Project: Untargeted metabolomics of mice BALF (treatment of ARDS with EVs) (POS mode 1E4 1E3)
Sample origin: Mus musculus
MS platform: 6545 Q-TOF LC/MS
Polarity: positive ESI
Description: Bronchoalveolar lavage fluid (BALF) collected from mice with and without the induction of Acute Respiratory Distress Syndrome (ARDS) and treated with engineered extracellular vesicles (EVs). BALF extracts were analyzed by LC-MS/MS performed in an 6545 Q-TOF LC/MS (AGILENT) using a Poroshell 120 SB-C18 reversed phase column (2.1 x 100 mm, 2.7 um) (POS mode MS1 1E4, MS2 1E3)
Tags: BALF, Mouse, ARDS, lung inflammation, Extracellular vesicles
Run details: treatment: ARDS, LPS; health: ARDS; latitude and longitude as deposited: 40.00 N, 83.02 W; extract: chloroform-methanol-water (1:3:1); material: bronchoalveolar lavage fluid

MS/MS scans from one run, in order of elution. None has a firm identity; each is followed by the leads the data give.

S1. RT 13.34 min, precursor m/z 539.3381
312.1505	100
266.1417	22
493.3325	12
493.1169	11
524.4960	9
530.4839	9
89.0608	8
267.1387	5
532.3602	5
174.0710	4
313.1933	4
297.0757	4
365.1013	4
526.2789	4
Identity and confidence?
Losses from the precursor: CH2O2 to 493.3325. No confident formula. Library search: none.

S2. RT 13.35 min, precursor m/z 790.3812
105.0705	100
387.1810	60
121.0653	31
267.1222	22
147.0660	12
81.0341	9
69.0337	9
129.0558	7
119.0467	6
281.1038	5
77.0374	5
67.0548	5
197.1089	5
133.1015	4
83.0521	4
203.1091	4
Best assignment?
No confident formula. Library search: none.

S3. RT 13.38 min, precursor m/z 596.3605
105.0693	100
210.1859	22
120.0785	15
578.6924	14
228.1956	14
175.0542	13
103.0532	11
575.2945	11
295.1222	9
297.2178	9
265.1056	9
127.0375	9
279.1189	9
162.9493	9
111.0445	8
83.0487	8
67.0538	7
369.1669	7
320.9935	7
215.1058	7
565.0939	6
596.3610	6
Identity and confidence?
No confident formula. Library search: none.
